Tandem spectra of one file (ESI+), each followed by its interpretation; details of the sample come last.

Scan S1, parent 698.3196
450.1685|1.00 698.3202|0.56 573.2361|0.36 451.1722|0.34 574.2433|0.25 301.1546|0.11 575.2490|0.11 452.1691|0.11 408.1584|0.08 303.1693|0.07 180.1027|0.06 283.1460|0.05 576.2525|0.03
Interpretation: C35H48N5O8S+; most likely C35H47N5O8S as [M+H]+. No structure assigned. Confidence 0.74. It comes off at 131 s.
Annotated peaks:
  180.1027 C10H14NO2+
  452.1691 C25H26NO7+
  698.3202 C35H48N5O8S+ (precursor)
Possible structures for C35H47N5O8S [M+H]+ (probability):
  0.15 C=CC1=C(C)C(Cc2[nH]c(Cc3[nH]c(CC4NC(=O)C(CC)=C4C)c(C)c3CCC(=O)O)c(CCC(=O)NCCS(=O)(=O)O)c2C)NC1=O (in silico)
  0.85 something else

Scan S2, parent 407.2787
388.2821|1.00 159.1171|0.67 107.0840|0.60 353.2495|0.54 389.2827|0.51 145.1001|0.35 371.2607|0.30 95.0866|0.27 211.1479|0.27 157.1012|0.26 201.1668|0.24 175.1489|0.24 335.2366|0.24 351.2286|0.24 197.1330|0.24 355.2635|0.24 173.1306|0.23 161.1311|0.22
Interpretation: Ion formula C24H39O5+; adduct and structure open. It comes off at 133 s.

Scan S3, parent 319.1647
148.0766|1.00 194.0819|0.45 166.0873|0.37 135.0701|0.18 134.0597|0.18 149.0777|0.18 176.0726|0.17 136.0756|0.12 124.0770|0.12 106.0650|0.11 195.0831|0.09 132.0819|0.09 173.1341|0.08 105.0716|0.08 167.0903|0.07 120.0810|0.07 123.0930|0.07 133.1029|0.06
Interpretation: C17H23N2O4+; most likely C17H22N2O4 as [M+H]+. No structure assigned. Confidence 0.84. It comes off at 130 s.
Annotated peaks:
  106.0650 C7H8N+
  120.0810 C8H10N+
  123.0930 C7H11N2+
  124.0770 C7H10NO+
  132.0819 C9H10N+
  134.0597 C8H8NO+
  136.0756 C8H10NO+
  148.0766 C9H10NO+
  166.0873 C9H12NO2+
  173.1341 C13H17+
  194.0819 C10H12NO3+

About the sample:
Sample origin: Mus musculus
Mass spectrometer: impact
Sample metadata: genotype: ApoE knockout; material: feces
Dataset: ApoE-Knockout Mice Hypoxia Antibiotics
